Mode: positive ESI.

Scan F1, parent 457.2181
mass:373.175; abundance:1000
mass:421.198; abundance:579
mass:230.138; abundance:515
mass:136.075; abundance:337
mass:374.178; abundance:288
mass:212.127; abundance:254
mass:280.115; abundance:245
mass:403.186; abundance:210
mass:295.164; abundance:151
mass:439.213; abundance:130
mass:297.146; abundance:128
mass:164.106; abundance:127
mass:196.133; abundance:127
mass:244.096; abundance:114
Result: Ion C21H33N2O9+, likely [M+H]+ of C21H32N2O9; structure open. This scan alone may not settle the call. (p = 0.91). Retention time: 82 s.
Peak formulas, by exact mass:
- 421.198 = C21H29N2O7+ (loss of 2 H2O)
- 403.186 = C21H27N2O6+ (loss of 3 H2O)
- 373.175 = C20H25N2O5+ (loss of CH8O4)
- 295.164 = C15H23N2O4+
- 244.096 = C14H14NO3+
- 230.138 = C11H20NO4+
- 212.127 = C11H18NO3+
- 196.133 = C11H18NO2+
- 164.106 = C10H14NO+
- 136.075 = C8H10NO+

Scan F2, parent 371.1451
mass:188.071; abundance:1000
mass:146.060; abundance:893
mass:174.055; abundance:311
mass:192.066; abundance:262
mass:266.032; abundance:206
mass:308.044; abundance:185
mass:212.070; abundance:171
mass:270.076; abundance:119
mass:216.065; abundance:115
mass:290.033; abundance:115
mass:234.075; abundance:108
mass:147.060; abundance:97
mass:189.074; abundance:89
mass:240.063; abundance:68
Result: Ion formula probably C16H23N2O8+. This ion alone may not settle the call. (p = 0.82). Retention time: 93 s.
Peak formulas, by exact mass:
- 270.076 = C15H12NO4+
- 234.075 = C12H12NO4+
- 212.070 = C13H10NO2+
- 192.066 = C10H10NO3+
- 188.071 = C11H10NO2+
- 174.055 = C10H8NO2+
- 146.060 = C9H8NO+

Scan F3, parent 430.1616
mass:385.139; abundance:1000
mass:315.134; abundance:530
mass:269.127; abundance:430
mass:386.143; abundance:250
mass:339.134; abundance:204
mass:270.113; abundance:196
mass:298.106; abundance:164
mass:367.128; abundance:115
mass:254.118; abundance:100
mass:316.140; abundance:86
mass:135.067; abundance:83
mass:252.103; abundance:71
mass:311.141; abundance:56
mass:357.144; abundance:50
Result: Ion C21H24N3O7+, likely [M+H]+ of C21H23N3O7; structure open. Likely class: Carboxylic acids and derivatives. (p = 0.86). Retention time: 97 s.
Peak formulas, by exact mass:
- 385.139 = C20H21N2O6+ (loss of CH3NO)
- 367.128 = C20H19N2O5+ (loss of CH5NO2)
- 357.144 = C19H21N2O5+ (loss of C2H3NO2)
- 339.134 = C19H19N2O4+ (loss of C2H5NO3)
- 315.134 = C17H19N2O4+
- 311.141 = C18H19N2O3+
- 270.113 = C16H16NO3+
- 269.127 = C16H17N2O2+
- 254.118 = C16H16NO2+
- 252.103 = C16H14NO2+
- 135.067 = C5H11O4+
Ranked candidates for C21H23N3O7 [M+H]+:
- 0.48 NC1Cc2ccc(O)c(c2)Oc2ccc(cc2)CC(C(=O)O)NC(=O)C(CO)NC1=O
- 0.09 NC1Cc2cc(ccc2O)-c2ccc(O)c(c2)CC(C(=O)O)NC(=O)C(CO)NC1=O
- 0.43 other

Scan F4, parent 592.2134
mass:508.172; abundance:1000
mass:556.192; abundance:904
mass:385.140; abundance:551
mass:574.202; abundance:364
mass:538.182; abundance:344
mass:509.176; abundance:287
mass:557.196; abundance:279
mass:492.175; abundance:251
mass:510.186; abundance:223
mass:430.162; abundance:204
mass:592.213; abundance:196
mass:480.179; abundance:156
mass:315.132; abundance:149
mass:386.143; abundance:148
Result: Neutral losses: H2O to 574.202, 2 H2O to 556.192, 3 H2O to 538.182, C6H10O5 to 430.162. Candidate ion formulas, none certain: C27H34N3O12+ (100% of fragment height). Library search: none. Retention time: 101 s.

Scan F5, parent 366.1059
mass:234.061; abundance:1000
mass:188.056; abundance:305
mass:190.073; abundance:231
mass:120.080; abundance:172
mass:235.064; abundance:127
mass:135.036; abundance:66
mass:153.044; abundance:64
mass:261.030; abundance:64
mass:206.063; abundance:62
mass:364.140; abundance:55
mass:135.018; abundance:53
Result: Ion formula probably C14H16N5O7+. (p = 0.65). Retention time: 109 s.
Peak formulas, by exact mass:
- 190.073 = C8H8N5O+
- 120.080 = C8H10N+
Ranked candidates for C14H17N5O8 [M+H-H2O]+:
- 0.30 S-N6-succinyladenosine, O=C(O)CC(Nc1ncnc2c1ncn2C1OC(CO)C(O)C1O)C(=O)O
- 0.70 other

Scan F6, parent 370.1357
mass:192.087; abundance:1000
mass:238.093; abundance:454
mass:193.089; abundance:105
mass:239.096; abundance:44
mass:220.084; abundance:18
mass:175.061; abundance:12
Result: Ion C14H20N5O7+, likely [M+H]+ of C14H19N5O7; structure open. This scan alone may not settle the call. (p = 0.89). Retention time: 115 s.
Peak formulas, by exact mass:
- 238.093 = C9H12N5O3+

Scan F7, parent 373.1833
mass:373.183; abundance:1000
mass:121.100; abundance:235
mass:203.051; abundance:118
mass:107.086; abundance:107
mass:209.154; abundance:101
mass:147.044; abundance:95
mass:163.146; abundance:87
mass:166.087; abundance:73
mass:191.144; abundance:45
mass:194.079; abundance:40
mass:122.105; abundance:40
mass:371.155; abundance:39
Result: Ion C16H30NaO8+, likely [M+Na]+ of C16H30O8; structure open. Likely class: Fatty Acyls. This scan alone may not settle the call. (p = 0.92). Retention time: 157 s.
Peak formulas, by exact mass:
- 373.183 = precursor
- 191.144 = C13H19O+
- 147.044 = C9H7O2+
- 107.086 = C8H11+

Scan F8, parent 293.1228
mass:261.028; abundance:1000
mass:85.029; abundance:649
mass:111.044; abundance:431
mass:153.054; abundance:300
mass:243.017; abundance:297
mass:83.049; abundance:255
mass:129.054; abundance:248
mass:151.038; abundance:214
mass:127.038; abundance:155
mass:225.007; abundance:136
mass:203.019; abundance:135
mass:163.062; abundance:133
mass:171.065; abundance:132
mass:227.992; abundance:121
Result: Ion formula probably C12H21O8+. This scan alone may not settle the call. (p = 0.80). Retention time: 189 s.
Peak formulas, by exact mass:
- 171.065 = C8H11O4+
- 153.054 = C8H9O3+
- 151.038 = C8H7O3+
- 129.054 = C6H9O3+
- 127.038 = C6H7O3+
- 111.044 = C6H7O2+
- 85.029 = C4H5O2+
- 83.049 = C5H7O+

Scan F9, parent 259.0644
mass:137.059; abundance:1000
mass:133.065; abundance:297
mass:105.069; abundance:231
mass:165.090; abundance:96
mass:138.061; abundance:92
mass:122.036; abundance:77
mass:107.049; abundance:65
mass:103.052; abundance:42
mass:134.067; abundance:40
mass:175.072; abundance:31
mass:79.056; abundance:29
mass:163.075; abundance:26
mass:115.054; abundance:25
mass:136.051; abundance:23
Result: Candidate ion formulas, none certain: C10H13FN2O3P+ (94% of fragment height). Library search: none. Retention time: 191 s.

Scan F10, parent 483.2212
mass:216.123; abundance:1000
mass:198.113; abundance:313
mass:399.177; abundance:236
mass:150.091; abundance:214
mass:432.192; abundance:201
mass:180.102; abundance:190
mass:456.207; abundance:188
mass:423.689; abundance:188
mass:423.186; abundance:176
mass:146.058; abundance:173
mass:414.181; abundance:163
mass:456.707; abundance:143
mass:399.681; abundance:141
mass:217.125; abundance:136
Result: Neutral losses: HCN to 456.207. Formula: undetermined. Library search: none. Retention time: 194 s.

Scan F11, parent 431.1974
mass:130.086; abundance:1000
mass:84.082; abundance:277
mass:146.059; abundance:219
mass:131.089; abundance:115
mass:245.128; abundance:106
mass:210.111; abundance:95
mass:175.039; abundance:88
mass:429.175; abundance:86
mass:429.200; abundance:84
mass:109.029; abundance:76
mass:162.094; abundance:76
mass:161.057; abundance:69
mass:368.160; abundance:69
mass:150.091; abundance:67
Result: Fragments with one fitting formula: 84.082 C5H10N+. Often a marker: 84.082 (lysine or pipecolate immonium); isomers are possible. Candidate ion formulas, none certain: C18H31N4O6S+ (91% of fragment height). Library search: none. Retention time: 198 s.

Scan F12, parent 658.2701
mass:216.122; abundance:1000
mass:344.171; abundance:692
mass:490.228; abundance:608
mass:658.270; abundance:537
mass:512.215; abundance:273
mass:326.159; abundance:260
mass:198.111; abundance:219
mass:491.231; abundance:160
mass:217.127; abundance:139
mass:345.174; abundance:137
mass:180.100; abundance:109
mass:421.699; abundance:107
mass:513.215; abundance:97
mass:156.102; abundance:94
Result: Neutral losses: C6H10O4 to 512.215. Candidate ion formulas, none certain: C30H44NO15+ (85% of fragment height). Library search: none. Retention time: 199 s.

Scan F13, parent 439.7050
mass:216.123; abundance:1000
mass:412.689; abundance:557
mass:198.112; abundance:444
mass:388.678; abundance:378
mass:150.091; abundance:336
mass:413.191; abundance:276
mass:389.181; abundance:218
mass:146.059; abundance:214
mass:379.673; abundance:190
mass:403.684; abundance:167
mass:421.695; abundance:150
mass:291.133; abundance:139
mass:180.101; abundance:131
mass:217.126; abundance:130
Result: Neutral losses: H2O to 421.695, 2 H2O to 403.684. Formula: undetermined. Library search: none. Retention time: 200 s.

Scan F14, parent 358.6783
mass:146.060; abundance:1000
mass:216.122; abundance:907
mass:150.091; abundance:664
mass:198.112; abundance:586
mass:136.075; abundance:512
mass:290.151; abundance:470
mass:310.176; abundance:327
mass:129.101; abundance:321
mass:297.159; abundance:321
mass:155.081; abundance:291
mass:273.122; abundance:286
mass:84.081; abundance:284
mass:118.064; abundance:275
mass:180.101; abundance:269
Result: Fragments with one fitting formula: 84.081 C5H10N+. Often a marker: 84.081 (lysine or pipecolate immonium); isomers are possible. Formula: undetermined. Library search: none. Retention time: 200 s.

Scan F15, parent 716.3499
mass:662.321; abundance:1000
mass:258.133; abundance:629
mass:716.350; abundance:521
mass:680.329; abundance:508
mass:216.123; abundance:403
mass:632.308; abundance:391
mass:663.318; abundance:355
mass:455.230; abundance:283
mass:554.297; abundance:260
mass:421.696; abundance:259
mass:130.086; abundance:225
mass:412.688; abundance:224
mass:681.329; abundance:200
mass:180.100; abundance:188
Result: Neutral losses: 2 H2O to 680.329, 3 H2O to 662.321, C6H10O5 to 554.297. Candidate ion formulas, none certain: C34H54NO15+ (83% of fragment height). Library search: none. Retention time: 203 s.

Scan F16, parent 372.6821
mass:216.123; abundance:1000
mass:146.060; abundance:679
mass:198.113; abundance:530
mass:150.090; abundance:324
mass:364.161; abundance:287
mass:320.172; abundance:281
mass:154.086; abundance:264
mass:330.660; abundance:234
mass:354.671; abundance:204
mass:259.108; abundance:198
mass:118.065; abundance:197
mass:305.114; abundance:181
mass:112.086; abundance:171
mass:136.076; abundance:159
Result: Neutral losses: H2O to 354.671. Formula: undetermined. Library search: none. Retention time: 204 s.

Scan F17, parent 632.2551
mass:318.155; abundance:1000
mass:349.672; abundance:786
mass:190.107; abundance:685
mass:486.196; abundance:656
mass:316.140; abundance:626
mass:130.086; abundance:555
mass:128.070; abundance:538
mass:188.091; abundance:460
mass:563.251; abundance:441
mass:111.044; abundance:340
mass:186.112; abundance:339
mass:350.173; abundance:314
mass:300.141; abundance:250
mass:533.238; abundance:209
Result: Neutral losses: C6H10O4 to 486.196. Formula: undetermined. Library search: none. Retention time: 205 s.

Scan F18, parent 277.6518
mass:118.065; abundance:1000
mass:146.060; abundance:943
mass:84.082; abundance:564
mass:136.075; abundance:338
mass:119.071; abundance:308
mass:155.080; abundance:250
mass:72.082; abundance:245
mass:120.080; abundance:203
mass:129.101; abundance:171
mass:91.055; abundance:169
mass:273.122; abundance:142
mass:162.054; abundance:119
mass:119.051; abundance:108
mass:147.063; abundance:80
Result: Fragments with one fitting formula: 72.082 C4H10N+. Formula: undetermined. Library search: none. Retention time: 207 s.

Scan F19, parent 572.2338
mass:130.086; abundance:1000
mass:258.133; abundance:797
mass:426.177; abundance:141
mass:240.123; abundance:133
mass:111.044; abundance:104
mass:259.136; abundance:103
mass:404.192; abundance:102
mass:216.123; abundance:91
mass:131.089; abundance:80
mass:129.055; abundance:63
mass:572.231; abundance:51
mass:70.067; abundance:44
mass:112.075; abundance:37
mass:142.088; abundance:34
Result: Neutral losses: C6H10O4 to 426.177. Candidate ion formulas, none certain: C26H38NO13+ (95% of fragment height). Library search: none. Retention time: 208 s.

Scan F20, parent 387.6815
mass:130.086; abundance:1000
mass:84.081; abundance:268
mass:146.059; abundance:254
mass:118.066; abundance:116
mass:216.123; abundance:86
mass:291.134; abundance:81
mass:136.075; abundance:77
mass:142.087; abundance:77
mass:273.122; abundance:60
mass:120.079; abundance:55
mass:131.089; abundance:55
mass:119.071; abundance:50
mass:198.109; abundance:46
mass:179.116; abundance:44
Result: Fragments with one fitting formula: 118.066 C8H8N+, 84.081 C5H10N+. Often a marker: 84.081 (lysine or pipecolate immonium); isomers are possible. Formula: undetermined. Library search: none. Retention time: 210 s.

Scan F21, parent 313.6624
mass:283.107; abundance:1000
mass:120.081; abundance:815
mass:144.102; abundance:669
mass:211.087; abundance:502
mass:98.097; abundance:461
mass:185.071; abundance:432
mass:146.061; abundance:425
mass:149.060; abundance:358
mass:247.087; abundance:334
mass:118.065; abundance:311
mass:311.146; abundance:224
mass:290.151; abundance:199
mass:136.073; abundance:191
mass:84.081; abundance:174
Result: Fragments with one fitting formula: 98.097 C6H12N+, 84.081 C5H10N+. Often a marker: 84.081 (lysine or pipecolate immonium); isomers are possible. Formula: undetermined. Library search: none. Retention time: 220 s.

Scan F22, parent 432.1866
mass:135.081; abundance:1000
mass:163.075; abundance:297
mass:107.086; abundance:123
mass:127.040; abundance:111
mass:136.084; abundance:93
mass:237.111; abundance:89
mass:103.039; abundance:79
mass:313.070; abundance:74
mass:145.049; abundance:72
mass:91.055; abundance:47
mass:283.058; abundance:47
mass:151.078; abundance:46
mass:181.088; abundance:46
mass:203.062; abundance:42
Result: Fragments with one fitting formula: 107.086 C8H11+, 103.039 C4H7O3+. Formula: undetermined. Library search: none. Retention time: 231 s.

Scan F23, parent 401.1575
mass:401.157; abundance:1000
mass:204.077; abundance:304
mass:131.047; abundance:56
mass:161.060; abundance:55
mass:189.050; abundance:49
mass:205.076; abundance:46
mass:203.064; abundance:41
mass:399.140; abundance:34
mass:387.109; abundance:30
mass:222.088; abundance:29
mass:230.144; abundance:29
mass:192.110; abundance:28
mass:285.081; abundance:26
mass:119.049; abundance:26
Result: Ion C20H26NaO7+, likely [M+Na]+ of C20H26O7; structure open. This scan alone may not settle the call. (p = 0.89). Retention time: 231 s.
Peak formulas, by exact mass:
- 401.157 = precursor
- 189.050 = C9H10NaO3+
- 161.060 = C10H9O2+
- 131.047 = C7H8NaO+
- 119.049 = C8H7O+
Ranked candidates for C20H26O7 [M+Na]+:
- 0.39 4,7,9,9'-Tetrahydroxy-3,3'-dimethoxy-8-O-4'-neolignan, COc1cc(C(O)C(CO)Oc2ccc(CCCO)cc2OC)ccc1O
- 0.61 other

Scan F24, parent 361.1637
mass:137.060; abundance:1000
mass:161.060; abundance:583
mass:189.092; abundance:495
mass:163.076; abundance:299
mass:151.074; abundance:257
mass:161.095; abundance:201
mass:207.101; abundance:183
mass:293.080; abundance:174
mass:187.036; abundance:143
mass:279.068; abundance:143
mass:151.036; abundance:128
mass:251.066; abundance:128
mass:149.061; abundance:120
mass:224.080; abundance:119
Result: Ion C20H25O6+, likely [M+H]+ of C20H24O6; structure open. (p = 0.85). Retention time: 235 s.
Peak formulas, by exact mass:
- 207.101 = C12H15O3+
- 189.092 = C12H13O2+
- 163.076 = C10H11O2+
- 161.095 = C11H13O+
- 161.060 = C10H9O2+
- 151.074 = C9H11O2+
- 149.061 = C9H9O2+
- 137.060 = C8H9O2+
Ranked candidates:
- 0.21 Dihydrodehydrodiconiferyl alcohol, COc1cc(C2Oc3c(OC)cc(CCCO)cc3C2CO)ccc1O as [M+H]+
- 0.05 COc1cc(C2Oc3c(OC)cc(C(O)C(C)O)cc3C2C)ccc1O as [M+H]+
- 0.03 4,7,9,9'-Tetrahydroxy-3,3'-dimethoxy-8-O-4'-neolignan, COc1cc(C(O)C(CO)Oc2ccc(CCCO)cc2OC)ccc1O as [M+H-H2O]+
- 0.71 other

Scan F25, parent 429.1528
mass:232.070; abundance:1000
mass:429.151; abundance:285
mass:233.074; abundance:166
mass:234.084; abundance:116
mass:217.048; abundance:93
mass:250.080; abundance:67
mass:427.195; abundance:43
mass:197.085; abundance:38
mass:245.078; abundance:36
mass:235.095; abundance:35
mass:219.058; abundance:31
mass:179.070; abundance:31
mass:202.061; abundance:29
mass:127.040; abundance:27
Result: [M+Na]+ of C21H26O8; best candidate, uncertain: COc1cc(C(O)C(CO)Oc2c(OC)cc(C=CCO)cc2OC)ccc1O. (p = 0.57). Retention time: 246 s.
Ranked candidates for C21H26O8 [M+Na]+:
- 0.57 COc1cc(C(O)C(CO)Oc2c(OC)cc(C=CCO)cc2OC)ccc1O
- 0.04 COc1ccc(C(O)C(CO)Oc2c(OC)cc(C=CCO)cc2OC)cc1O
- 0.39 other

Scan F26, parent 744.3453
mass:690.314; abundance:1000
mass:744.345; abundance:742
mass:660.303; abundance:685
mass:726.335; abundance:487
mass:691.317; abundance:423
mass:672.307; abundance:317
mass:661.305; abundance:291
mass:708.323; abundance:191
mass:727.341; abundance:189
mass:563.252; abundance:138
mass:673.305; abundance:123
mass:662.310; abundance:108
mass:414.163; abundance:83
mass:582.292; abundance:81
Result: Neutral losses: H2O to 726.335, 2 H2O to 708.323, 3 H2O to 690.314. Candidate ion formulas, none certain: C35H54NO16+ (97% of fragment height). Under C35H54NO16+: main product ions: 726.335 C35H52NO15+, 708.323 C35H50NO14+, 690.314 C35H48NO13+, 673.305 C32H49O15+, 672.307 C35H46NO12+, 660.303 C34H46NO12+, 414.163 C15H28NO12+. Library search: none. Retention time: 252 s.

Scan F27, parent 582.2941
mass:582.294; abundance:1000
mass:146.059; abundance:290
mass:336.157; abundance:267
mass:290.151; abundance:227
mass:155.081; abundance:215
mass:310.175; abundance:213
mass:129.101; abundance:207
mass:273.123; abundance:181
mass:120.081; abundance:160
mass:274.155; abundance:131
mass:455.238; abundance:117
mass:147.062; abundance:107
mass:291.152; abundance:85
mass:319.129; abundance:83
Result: Formula: undetermined. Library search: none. Retention time: 256 s.

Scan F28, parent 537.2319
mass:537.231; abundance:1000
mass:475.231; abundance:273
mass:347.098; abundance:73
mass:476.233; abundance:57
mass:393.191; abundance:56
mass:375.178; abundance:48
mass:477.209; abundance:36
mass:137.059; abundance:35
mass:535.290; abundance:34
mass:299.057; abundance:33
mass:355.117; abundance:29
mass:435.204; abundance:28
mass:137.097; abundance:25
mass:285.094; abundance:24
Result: Ion C25H38NaO11+, likely [M+Na]+ of C25H38O11; structure open. This ion alone may not settle the call. (p = 0.80). Retention time: 258 s.
Peak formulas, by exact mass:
- 537.231 = precursor
- 477.209 = C23H34NaO9+ (loss of C2H4O2)
- 475.231 = C24H36NaO8+ (loss of CH2O3)
- 375.178 = C19H28NaO6+
- 299.057 = C7H16NaO11+
- 137.097 = C9H13O+

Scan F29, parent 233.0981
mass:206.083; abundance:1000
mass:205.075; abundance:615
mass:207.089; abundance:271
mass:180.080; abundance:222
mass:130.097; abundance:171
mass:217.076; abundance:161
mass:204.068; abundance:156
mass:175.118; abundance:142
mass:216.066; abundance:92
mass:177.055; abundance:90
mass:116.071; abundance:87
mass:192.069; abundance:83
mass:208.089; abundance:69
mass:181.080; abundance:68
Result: Fragments with one fitting formula: 116.071 C5H10NO2+. Formula: undetermined. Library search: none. Retention time: 259 s.

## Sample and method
Source given for the study: food metagenome
Instrument: maXis
Study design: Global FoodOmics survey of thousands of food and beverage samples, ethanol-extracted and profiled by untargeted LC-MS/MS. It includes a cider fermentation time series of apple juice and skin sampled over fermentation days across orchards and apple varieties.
Material: food
Method: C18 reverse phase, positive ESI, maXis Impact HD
Project: GFOP - Food - Plate1-26;28
Keywords: Food, Global FoodOmics, GFOP, Beverage
